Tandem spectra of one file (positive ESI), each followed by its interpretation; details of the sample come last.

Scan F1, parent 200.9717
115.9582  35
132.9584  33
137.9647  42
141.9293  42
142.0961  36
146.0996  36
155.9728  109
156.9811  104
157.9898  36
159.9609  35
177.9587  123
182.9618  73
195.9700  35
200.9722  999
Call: Best ion formula, uncertain: C9H3ClNaO2+. Elutes at 14.6 min.

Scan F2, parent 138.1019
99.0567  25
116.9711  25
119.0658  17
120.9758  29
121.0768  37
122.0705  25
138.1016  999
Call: Best ion formula, uncertain: C7H12N3+. Elutes at 14.6 min.

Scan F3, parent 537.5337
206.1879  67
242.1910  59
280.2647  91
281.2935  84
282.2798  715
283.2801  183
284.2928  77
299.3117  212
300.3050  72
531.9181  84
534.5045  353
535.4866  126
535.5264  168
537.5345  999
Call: Best ion formula, uncertain: C34H69N2O2+. Elutes at 14.0 min.

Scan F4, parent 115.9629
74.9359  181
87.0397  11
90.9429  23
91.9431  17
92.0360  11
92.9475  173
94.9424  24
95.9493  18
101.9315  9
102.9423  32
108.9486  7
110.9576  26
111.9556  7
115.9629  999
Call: Reads as inorganic or metal-containing ion. Elutes at 14.7 min.

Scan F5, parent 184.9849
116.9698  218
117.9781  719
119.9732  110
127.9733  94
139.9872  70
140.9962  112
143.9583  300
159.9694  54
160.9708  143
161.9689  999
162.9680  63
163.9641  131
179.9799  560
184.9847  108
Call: Reads as inorganic or metal-containing ion. Elutes at 14.7 min.

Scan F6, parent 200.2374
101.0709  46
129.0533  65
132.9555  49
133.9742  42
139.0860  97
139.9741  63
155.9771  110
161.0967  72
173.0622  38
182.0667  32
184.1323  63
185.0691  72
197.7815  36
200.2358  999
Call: Best ion formula, uncertain: C13H30N+. A better scan would help confirm this. Elutes at 14.3 min.

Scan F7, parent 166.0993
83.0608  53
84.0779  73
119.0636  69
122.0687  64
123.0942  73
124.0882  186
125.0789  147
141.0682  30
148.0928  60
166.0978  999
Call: Losses from the precursor: C2H2O to 124.0882, HNCO to 123.0942. By mass alone: 83.0608 C4H7N2+. Elutes at 13.9 min.

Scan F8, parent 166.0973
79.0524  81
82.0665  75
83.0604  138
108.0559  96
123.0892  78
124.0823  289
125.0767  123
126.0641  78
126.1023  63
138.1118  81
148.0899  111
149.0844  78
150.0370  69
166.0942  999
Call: By mass alone: 83.0604 C4H7N2+. Elutes at 13.8 min.

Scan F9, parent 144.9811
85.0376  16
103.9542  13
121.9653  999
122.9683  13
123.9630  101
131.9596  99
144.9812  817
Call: Reads as inorganic or metal-containing ion. Elutes at 14.6 min.

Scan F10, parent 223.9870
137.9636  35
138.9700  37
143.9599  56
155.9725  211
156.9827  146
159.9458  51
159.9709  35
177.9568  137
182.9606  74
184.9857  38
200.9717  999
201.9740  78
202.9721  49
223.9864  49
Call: Reads as inorganic or metal-containing ion. Elutes at 14.7 min.

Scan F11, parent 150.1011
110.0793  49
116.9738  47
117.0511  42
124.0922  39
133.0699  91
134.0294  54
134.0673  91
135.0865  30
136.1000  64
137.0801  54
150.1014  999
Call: Best ion formula, uncertain: C8H12N3+. A better scan would help confirm this. Elutes at 14.6 min.

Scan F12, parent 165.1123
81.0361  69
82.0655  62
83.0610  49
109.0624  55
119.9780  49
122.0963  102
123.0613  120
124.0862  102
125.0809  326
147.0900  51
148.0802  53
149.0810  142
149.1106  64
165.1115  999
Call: Composition C8H13N4+; not identified further. A better scan would help confirm this. Elutes at 14.6 min.
Peaks:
m/z 82.0655 C5H8N+ (C3H5N3 lost)
m/z 83.0610 C4H7N2+ (C4H6N2 lost)
m/z 124.0862 C6H10N3+ (C2H3N lost)
m/z 125.0809 C5H9N4+ (C3H4 lost)
m/z 149.0810 C7H9N4+ (CH4 lost)
m/z 165.1115 C8H13N4+ (precursor)

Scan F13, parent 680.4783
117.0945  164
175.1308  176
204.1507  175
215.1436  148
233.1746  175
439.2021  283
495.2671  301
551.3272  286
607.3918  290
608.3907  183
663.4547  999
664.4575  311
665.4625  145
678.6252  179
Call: [M+NH4]+ of C42H63O4P, probably Tris(2,4-di-tert-butylphenyl)phosphate, CC(C)(C)c1ccc(OP(=O)(Oc2ccc(C(C)(C)C)cc2C(C)(C)C)Oc2ccc(C(C)(C)C)cc2C(C)(C)C)c(C(C)(C)C)c1. Elutes at 14.0 min.
Peaks:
m/z 215.1436 C15H19O+
m/z 439.2021 C26H32O4P+
m/z 495.2671 C30H40O4P+ (C12H27N lost)
m/z 551.3272 C34H48O4P+ (C8H19N lost)
m/z 607.3918 C38H56O4P+ (C4H11N lost)
m/z 663.4547 C42H64O4P+ (NH3 lost)
Possible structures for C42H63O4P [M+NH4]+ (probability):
80% Tris(2,4-di-tert-butylphenyl)phosphate, CC(C)(C)c1ccc(OP(=O)(Oc2ccc(C(C)(C)C)cc2C(C)(C)C)Oc2ccc(C(C)(C)C)cc2C(C)(C)C)c(C(C)(C)C)c1
20% not listed

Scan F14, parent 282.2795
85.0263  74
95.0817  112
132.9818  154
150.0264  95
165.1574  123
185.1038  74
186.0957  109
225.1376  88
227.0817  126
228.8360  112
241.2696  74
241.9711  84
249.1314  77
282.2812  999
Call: Best ion formula, uncertain: C18H36NO+. A better scan would help confirm this. Elutes at 14.1 min.

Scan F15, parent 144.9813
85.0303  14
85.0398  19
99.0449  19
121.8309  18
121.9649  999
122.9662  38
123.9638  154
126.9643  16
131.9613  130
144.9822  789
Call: Reads as inorganic or metal-containing ion. Elutes at 14.1 min.

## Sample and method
Organism or sample type: Homo sapiens
MS platform: maXis
Preparation in this study: Sputum extracted with ethyl acetate then methanol, diluted in methanol with ampicillin internal standard; Bruker maXis Impact II LC-MS/MS, Kinetex C18 UPLC column, 14 min water-acetonitrile gradient.
Study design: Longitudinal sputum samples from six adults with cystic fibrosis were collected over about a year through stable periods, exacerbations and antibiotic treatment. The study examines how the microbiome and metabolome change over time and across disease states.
Run details: method: Bruker maXis Impact II, C18 reversed-phase LC-MS/MS; material: sputum; clinical group: cystic fibrosis; extract: ethyl acetate and methanol
Data set: Longitudinal CF Sputum Samples
